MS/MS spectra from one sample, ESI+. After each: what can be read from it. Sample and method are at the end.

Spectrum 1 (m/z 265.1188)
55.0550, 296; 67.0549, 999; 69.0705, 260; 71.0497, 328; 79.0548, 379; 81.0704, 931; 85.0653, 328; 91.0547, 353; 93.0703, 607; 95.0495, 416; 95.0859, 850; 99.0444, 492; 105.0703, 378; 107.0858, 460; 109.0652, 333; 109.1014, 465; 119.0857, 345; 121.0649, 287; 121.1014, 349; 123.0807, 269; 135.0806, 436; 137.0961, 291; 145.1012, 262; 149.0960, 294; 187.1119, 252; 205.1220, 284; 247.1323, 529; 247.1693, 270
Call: Tentative composition C13H17N2O4+. This scan alone may not settle the call. tR 5.4 min.
Fragment ions: 149.0960 = C10H13O+ (loss of C3H4N2O3); 145.1012 = C11H13+ (loss of C2H4N2O4); 137.0961 = C9H13O+ (loss of C4H4N2O3); 135.0806 = C9H11O+ (loss of C4H6N2O3); 123.0807 = C8H11O+ (loss of C5H6N2O3); 121.1014 = C9H13+ (loss of C4H4N2O4); 121.0649 = C8H9O+ (loss of C5H8N2O3); 119.0857 = C9H11+ (loss of C4H6N2O4); 109.1014 = C8H13+ (loss of C5H4N2O4); 109.0652 = C7H9O+ (loss of C6H8N2O3); 107.0858 = C8H11+ (loss of C5H6N2O4); 105.0703 = C8H9+ (loss of C5H8N2O4); 99.0444 = C5H7O2+ (loss of C8H10N2O2); 95.0859 = C7H11+ (loss of C6H6N2O4); 95.0495 = C6H7O+ (loss of C7H10N2O3); 93.0703 = C7H9+ (loss of C6H8N2O4); 91.0547 = C7H7+ (loss of C6H10N2O4); 85.0653 = C5H9O+ (loss of C8H8N2O3); 81.0704 = C6H9+ (loss of C7H8N2O4); 79.0548 = C6H7+ (loss of C7H10N2O4); 71.0497 = C4H7O+ (loss of C9H10N2O3); 69.0705 = C5H9+ (loss of C8H8N2O4); 67.0549 = C5H7+ (loss of C8H10N2O4); 55.0550 = C4H7+
Chance of each structure for C13H16N2O4 [M+H]+: Phenylacetylglutamine, NC(=O)CCC(NC(=O)Cc1ccccc1)C(=O)O 0.17; none of these 0.83

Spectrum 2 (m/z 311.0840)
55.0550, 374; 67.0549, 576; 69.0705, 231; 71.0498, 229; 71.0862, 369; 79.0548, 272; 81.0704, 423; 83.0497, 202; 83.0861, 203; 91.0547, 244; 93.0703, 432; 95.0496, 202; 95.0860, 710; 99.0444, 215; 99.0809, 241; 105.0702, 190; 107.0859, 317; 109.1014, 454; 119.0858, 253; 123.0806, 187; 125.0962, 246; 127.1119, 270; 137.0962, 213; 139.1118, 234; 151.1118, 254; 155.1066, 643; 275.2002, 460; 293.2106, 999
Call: Low-mass fragments fit 119.0858 C9H11+, 109.1014 C8H13+, 107.0859 C8H11+, 105.0702 C8H9+, 95.0860 C7H11+, 93.0703 C7H9+, 91.0547 C7H7+, 83.0861 C6H11+, 83.0497 C5H7O+, 81.0704 C6H9+, 79.0548 C6H7+, 71.0862 C5H11+, 71.0498 C4H7O+, 69.0705 C5H9+, 67.0549 C5H7+, 55.0550 C4H7+. No confident formula. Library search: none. tR 5.4 min.

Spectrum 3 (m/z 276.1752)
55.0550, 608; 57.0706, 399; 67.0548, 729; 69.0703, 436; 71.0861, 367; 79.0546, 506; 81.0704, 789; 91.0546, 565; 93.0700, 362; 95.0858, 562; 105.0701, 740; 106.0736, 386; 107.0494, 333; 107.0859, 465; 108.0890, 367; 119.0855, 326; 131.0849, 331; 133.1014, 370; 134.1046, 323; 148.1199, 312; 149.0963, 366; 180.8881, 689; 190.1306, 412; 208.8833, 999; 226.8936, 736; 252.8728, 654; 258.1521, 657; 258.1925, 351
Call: Tentative composition C20H22N+. This scan alone may not settle the call. tR 5.4 min.

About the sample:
Source given for the study: chemicals
Mass spectrometer: Q Exactive Plus
Setting: Metal surface
Time: 45 min
Material: hydroxybupropion
Dose: 0.000001 uM
Study: Swabbing Project Massive Documents data
Keywords: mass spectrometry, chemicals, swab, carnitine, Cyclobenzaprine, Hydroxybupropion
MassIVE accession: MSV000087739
